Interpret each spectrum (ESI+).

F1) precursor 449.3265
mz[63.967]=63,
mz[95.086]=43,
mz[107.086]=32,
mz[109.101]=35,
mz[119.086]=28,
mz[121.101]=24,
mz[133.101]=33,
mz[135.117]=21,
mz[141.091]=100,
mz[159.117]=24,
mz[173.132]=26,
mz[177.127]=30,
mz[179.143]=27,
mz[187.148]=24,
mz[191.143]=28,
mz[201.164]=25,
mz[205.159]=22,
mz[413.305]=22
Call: By mass alone: 173.132 C13H17+, 119.086 C9H11+, 109.101 C8H13+, 107.086 C8H11+, 95.086 C7H11+. Elutes at 4.3 min.

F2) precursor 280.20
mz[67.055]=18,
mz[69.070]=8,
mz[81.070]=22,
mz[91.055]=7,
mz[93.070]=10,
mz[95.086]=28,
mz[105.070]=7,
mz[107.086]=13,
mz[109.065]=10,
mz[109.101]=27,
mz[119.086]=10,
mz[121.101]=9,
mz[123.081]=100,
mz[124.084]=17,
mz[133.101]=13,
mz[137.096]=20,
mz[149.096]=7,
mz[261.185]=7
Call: By mass alone: 109.101 C8H13+, 95.086 C7H11+, 81.070 C6H9+, 69.070 C5H9+, 67.055 C5H7+. Elutes at 4.4 min.

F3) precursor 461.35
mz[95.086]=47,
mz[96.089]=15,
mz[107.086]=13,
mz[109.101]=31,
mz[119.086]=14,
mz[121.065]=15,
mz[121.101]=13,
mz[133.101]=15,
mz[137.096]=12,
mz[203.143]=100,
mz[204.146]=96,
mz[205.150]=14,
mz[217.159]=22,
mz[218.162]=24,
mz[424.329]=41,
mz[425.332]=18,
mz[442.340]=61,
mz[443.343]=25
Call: By mass alone: 119.086 C9H11+, 109.101 C8H13+, 107.086 C8H11+, 95.086 C7H11+. Elutes at 4.4 min.

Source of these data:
Organism: Euphorbiaceae
Mass spectrometer: Q-Exactive Plus
Preparation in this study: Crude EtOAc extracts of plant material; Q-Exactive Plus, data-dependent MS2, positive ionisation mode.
Sample metadata: material: plant crude extract; extract: ethyl acetate; method: Q-Exactive Plus, ddMS2, positive mode; setting: New Caledonia
Data set: New Caledonian Euphorbiaceae part1
